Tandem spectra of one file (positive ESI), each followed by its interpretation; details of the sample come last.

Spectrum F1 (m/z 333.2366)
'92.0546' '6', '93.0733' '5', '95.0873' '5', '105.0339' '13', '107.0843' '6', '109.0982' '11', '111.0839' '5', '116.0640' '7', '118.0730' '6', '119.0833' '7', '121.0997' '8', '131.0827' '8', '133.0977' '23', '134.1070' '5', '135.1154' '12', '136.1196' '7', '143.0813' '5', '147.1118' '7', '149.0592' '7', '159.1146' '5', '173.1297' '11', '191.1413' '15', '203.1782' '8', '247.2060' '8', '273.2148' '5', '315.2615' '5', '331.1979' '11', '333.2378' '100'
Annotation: Neutral losses: C2H4O2 to 273.2148. Candidate ion formulas, none certain: C16H33N2O5+ (71% of fragment height). The first would be C16H32N2O5 as [M+H]+. Assuming C16H33N2O5+: main product ions: 273.2148 C14H29N2O3+, 203.1782 C15H23+, 191.1413 C13H19O+, 173.1297 C8H17N2O2+, 159.1146 C12H15+, 149.0592 C9H9O2+, 147.1118 C6H15N2O2+, 143.0813 C6H11N2O2+, 135.1154 C10H15+, 133.0977 C5H13N2O2+, 131.0827 C5H11N2O2+, 121.0997 C9H13+, 119.0833 C9H11+, 107.0843 C8H11+, 105.0339 C7H5O+. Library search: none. RT 7.9 min.

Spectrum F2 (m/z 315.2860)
'79.0563' '18', '81.0713' '18' <C6H9+>, '93.0698' '47' <C7H9+>, '95.0871' '47' <C7H11+>, '97.0641' '61' <C6H9O+>, '97.1004' '13' <C7H13+>, '107.0852' '41' <C8H11+>, '109.1002' '37' <C8H13+>, '111.0801' '28' <C7H11O+>, '111.1163' '17' <C8H15+>, '121.1020' '59' <C9H13+>, '125.0970' '13' <C8H13O+>, '135.1157' '100' <C10H15+>, '136.1171' '12', '139.1116' '20' <C9H15O+>, '149.1315' '46' <C11H17+>, '150.1356' '18', '153.1227' '15', '163.1481' '29' <C12H19+>, '177.1656' '34', '178.1745' '12', '181.1548' '15', '191.1762' '18', '205.1909' '17', '209.1883' '10', '247.2392' '73' <C18H31+ (CH8O3 lost)>, '248.2430' '12', '265.2494' '28' <C18H33O+ (CH6O2 lost)>
Annotation: C19H39O3+; most likely C19H38O3 as [M+H]+. No structure assigned. Likely class: Fatty Acyls. RT 8.0 min.

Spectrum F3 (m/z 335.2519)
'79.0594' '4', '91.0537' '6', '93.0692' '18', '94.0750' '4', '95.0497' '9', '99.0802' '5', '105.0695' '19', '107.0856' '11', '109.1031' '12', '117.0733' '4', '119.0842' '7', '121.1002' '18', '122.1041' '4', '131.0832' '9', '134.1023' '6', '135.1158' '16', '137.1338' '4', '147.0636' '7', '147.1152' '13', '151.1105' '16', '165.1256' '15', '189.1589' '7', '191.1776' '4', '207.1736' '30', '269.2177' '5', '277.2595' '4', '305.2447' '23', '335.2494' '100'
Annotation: Neutral losses: CH2O to 305.2447. Fragments with one fitting formula: 137.1338 C10H17+. No formula scored well. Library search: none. RT 8.1 min.

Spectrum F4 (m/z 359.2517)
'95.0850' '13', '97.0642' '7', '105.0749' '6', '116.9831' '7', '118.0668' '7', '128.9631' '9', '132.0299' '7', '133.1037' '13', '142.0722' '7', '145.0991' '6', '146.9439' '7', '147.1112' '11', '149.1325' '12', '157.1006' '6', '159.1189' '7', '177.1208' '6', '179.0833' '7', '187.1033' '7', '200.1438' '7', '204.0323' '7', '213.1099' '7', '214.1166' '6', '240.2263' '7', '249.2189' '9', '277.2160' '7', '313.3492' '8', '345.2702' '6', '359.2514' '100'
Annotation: Ion formula probably C21H36NaO3+. Another ion of the same compound would help confirm this. RT 8.2 min.

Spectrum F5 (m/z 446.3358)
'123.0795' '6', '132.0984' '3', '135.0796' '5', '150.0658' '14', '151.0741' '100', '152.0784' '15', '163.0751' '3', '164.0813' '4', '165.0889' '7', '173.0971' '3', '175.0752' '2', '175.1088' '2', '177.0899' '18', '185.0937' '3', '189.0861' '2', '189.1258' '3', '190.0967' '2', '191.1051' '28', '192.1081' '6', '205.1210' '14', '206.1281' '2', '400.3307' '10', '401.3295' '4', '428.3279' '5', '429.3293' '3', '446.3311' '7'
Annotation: Candidate ion formulas, none certain: C26H44N3O3+ (87% of fragment height). The first would be C26H43N3O3 as [M+H]+. Assuming C26H44N3O3+: peaks explained: 428.3279 C26H42N3O2+, 400.3307 C25H42N3O+, 205.1210 C13H17O2+, 191.1051 C12H15O2+, 177.0899 C11H13O2+, 164.0813 C8H10N3O+, 151.0741 C9H11O2+, 150.0658 C7H8N3O+, 135.0796 C9H11O+, 123.0795 C8H11O+. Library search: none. RT 8.3 min.

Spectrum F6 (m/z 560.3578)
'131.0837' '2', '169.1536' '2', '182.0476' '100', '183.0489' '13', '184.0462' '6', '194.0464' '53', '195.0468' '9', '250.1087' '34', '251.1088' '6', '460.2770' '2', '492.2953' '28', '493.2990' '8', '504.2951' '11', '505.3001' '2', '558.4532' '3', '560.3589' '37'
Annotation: Neutral losses: C4H8 to 504.2951, C5H8 to 492.2953. No formula scored well. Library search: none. RT 8.5 min.

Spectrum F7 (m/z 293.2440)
'79.0562' '14', '81.0701' '23' <C6H9+>, '83.0484' '10' <C5H7O+>, '91.0548' '12' <C7H7+>, '93.0703' '29' <C7H9+>, '95.0855' '100' <C7H11+>, '96.0864' '10', '107.0863' '22' <C8H11+>, '109.1013' '73' <C8H13+>, '119.0850' '40' <C9H11+>, '121.0994' '36' <C9H13+>, '123.1161' '26' <C9H15+>, '131.0838' '22' <C10H11+>, '132.0925' '8', '133.0988' '24' <C10H13+>, '135.0828' '8', '135.1174' '24' <C10H15+>, '137.1295' '20', '145.0997' '20' <C11H13+>, '147.1207' '14', '148.1158' '7', '149.0954' '9' <C10H13O+>, '149.9822' '8', '159.1140' '13', '161.1294' '14', '173.1287' '20', '177.1586' '12', '293.2440' '10' <C19H33O2+ precursor>
Annotation: C19H33O2+; most likely C19H32O2 as [M+H]+. No structure assigned. Likely class: Fatty Acyls. RT 8.5 min.

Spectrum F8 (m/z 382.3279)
'82.0645' '9' <C5H8N+>, '96.0823' '5', '110.0598' '8' <C6H8NO+>, '111.0439' '4', '112.0759' '4' <C6H10NO+>, '122.0593' '6' <C7H8NO+>, '128.0701' '23' <C6H10NO2+>, '129.0519' '3', '140.0690' '100' <C7H10NO2+>, '141.0531' '6' <C7H9O3+>, '142.0757' '10', '165.0253' '3', '189.0134' '4', '203.0142' '4', '216.9977' '3', '233.1337' '3', '254.2802' '19', '255.1120' '3', '261.1607' '3', '302.2975' '4', '304.2976' '10' <C21H38N+ (C2H6O3 lost)>, '310.3125' '4', '319.3257' '4', '320.3318' '3', '346.3052' '4' <C23H40NO+ (2 H2O lost)>, '364.3185' '15' <C23H42NO2+ (H2O lost)>, '365.3154' '6', '382.3284' '90' <C23H44NO3+ precursor>
Annotation: Ion formula probably C23H44NO3+. A better scan would help confirm this. RT 8.7 min.

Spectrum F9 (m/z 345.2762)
'81.0707' '22' <C6H9+>, '91.0533' '51' <C7H7+>, '93.0701' '48' <C7H9+>, '95.0861' '22' <C7H11+>, '105.0699' '47' <C8H9+>, '107.0855' '48' <C8H11+>, '109.0990' '28' <C8H13+>, '119.0858' '100' <C9H11+>, '121.1001' '48' <C9H13+>, '123.0798' '21' <C8H11O+>, '123.1159' '20' <C9H15+>, '131.0822' '44', '133.1006' '75' <C10H13+>, '135.1167' '25' <C10H15+>, '145.1007' '30' <C11H13+>, '147.1167' '42' <C11H15+>, '157.0986' '34', '159.1170' '47' <C12H15+>, '161.1303' '67' <C12H17+>, '171.1156' '19' <C13H15+>, '173.1338' '23' <C13H17+>, '175.1462' '56' <C13H19+>, '189.1615' '38' <C14H21+>, '201.1618' '19' <C15H21+>, '203.1756' '33', '211.1466' '21', '263.1972' '19' <C17H27O2+ (C6H10 lost)>, '345.2750' '88' <C23H37O2+ precursor>
Annotation: Likely the lipid FA 22:5 methyl ester (C23H36O2, [M+H]+). RT 8.8 min.

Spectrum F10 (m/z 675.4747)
'175.1068' '3', '209.1118' '16' <C10H18NaO3+>, '210.1157' '2', '233.1495' '6' <C13H22NaO2+>, '261.1429' '100' <C14H22NaO3+>, '262.1475' '12', '265.1395' '21', '275.1579' '4' <C15H24NaO3+>, '331.2227' '5', '332.2259' '5', '333.2349' '7' <C19H34NaO3+>, '365.2263' '11', '489.3522' '6', '519.3630' '16', '520.3636' '2', '575.3860' '3', '672.4508' '4', '673.4606' '9', '675.4744' '14' <C38H68NaO8+ precursor>
Annotation: Ion formula probably C38H68NaO8+. RT 9.0 min.

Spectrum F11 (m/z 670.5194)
'81.0712' '16' <C6H9+>, '95.0853' '30' <C7H11+>, '107.0845' '20' <C8H11+>, '109.1020' '27' <C8H13+>, '119.0842' '15' <C9H11+>, '121.1004' '19' <C9H13+>, '133.0977' '16', '135.1157' '29' <C10H15+>, '137.1303' '33' <C10H17+>, '145.0993' '20' <C11H13+>, '159.1151' '13' <C12H15+>, '161.1315' '14' <C12H17+>, '163.1496' '14', '173.1121' '19', '173.1311' '32' <C13H17+>, '175.1069' '14', '187.1462' '16' <C14H19+>, '191.1417' '19' <C13H19O+>, '201.1575' '13', '207.1349' '24' <C13H19O2+>, '211.1334' '19' <C12H19O3+>, '223.1656' '16', '243.2097' '25' <C18H27+>, '261.2186' '35' <C18H29O+>, '277.2158' '40' <C18H29O2+>, '281.1364' '16' <C15H21O5+>, '293.2446' '100' <C19H33O2+>, '294.2495' '15'
Annotation: Ion formula probably C38H72NO8+. RT 9.0 min.
Possible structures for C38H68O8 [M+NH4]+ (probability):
- CCCCCCCCCCCCC(O)C1CCC(C(O)CCCC2OC(C)(C)OC2CCCCCC(O)CC2=CC(C)OC2=O)O1, p=0.23
- CCCCCCCCCCCCC(O)C1CCC(C(O)CCC2CC(CCCCCC(O)CC3=CC(C)OC3=O)OC(C)(C)O2)O1, p=0.18
- something else, p=0.59

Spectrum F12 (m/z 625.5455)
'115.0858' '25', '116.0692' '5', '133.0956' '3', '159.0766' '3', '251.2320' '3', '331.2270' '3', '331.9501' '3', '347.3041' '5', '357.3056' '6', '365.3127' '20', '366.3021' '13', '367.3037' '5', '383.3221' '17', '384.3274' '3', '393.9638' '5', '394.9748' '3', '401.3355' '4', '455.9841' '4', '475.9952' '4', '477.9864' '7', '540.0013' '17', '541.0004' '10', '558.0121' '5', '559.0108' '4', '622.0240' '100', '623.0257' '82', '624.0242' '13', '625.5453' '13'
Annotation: The ion is C37H73N2O5+. Some main peaks are unassigned, so the spectrum may be mixed. RT 9.0 min.

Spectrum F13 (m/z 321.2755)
'81.0706' '26' <C6H9+>, '85.0650' '17' <C5H9O+>, '93.0705' '33' <C7H9+>, '95.0856' '100' <C7H11+>, '96.0876' '11', '105.0702' '15' <C8H9+>, '107.0850' '31' <C8H11+>, '108.0889' '10', '109.1009' '59' <C8H13+>, '117.0685' '17' <C9H9+>, '119.0846' '28' <C9H11+>, '121.0993' '33' <C9H13+>, '123.1122' '21', '131.0834' '31' <C10H11+>, '133.0991' '18' <C10H13+>, '135.1185' '12', '137.1301' '23' <C10H17+>, '145.1017' '33' <C11H13+>, '147.1139' '20', '151.1458' '14' <C11H19+>, '163.1139' '11', '163.1491' '13' <C12H19+>, '165.1625' '9' <C12H21+>, '171.1125' '9', '173.1304' '20' <C13H17+>, '187.1488' '21', '271.2426' '15' <C20H31+ (CH6O2 lost)>, '321.2797' '9' <C21H37O2+ precursor>
Annotation: C21H37O2+; most likely C21H36O2 as [M+H]+. No structure assigned. Likely class: Fatty Acyls. RT 9.0 min.

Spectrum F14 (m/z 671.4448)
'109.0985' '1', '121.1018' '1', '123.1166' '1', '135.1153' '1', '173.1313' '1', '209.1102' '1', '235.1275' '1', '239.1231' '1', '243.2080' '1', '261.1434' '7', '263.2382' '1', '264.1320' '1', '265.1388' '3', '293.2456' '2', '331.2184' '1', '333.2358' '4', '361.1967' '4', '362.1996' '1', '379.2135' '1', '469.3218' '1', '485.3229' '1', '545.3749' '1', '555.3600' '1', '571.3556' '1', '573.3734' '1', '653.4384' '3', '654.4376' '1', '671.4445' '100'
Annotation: Neutral losses: H2O to 653.4384. Fragments with one fitting formula: 121.1018 C9H13+. Candidate ion formulas, none certain: C38H64NaO8+ (97% of fragment height). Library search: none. RT 9.3 min.

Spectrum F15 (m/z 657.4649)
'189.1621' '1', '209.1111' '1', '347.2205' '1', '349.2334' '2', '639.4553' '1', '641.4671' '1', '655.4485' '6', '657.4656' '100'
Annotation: Neutral losses: H2O to 639.4553. Candidate ion formulas, none certain: C35H65N2O9+ (100% of fragment height). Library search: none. RT 9.3 min.

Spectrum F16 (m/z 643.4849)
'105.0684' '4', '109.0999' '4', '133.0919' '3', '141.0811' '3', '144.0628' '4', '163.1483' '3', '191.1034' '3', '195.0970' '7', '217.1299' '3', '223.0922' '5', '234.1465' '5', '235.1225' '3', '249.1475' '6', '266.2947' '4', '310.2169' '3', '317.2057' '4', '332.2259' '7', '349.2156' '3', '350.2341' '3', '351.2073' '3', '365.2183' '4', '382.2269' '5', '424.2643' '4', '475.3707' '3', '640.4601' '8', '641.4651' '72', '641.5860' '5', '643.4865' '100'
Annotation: Candidate ion formulas, none certain: C35H67N2O8+ (84% of fragment height). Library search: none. RT 9.4 min.

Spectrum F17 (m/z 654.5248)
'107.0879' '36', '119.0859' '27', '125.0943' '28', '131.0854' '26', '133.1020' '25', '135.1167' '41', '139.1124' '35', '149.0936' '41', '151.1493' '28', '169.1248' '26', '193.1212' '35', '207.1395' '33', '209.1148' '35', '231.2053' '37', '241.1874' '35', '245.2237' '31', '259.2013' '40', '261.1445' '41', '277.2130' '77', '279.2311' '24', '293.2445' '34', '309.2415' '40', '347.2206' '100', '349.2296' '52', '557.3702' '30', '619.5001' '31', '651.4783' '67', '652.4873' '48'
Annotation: Fragments with one fitting formula: 151.1493 C11H19+. No formula scored well. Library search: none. RT 9.6 min.

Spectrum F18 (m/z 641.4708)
'95.0881' '4', '109.0989' '2', '135.1214' '4', '137.1342' '3', '143.0830' '2', '145.0580' '4', '149.1299' '3', '161.1306' '3', '173.1330' '3' <C13H17+>, '175.1505' '2', '201.1602' '3', '209.1104' '3', '261.1422' '3' <C14H22NaO3+>, '293.2446' '3', '331.2233' '11', '332.2243' '2', '333.2352' '5' <C19H34NaO3+>, '347.2158' '15' <C19H32NaO4+>, '348.2222' '3', '349.2282' '4', '396.2839' '3', '419.3824' '2', '420.3878' '3', '455.3385' '3' <C26H47O6+>, '473.3894' '2' <C29H54NaO3+>, '541.3781' '5' <C32H54NaO5+>, '639.4683' '4', '641.4717' '100'
Annotation: Ion formula probably C38H66NaO6+. Another ion of the same compound would help confirm this. RT 10.0 min.

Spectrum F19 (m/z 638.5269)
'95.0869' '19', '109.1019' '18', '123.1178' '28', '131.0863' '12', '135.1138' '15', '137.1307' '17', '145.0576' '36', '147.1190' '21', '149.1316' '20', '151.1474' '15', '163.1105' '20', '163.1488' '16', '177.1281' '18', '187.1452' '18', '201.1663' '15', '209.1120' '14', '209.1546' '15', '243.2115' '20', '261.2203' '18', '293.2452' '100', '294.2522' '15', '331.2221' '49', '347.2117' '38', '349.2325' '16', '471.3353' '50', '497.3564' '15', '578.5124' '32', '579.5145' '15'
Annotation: Neutral losses: C2H4O2 to 578.5124. Fragments with one fitting formula: 163.1488 C12H19+, 123.1178 C9H15+, 109.1019 C8H13+, 95.0869 C7H11+. No formula scored well. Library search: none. RT 10.0 min.

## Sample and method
Sample origin: Mus musculus
Acquired on: impact
Study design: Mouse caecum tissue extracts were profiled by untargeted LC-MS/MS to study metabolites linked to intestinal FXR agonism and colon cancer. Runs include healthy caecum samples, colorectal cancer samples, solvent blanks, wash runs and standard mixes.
This injection: extract: methanol-water (1:1); material: caecum tissue; health: healthy; method: C18 RP-UHPLC, Bruker Maxis Impact, positive ESI
Dataset: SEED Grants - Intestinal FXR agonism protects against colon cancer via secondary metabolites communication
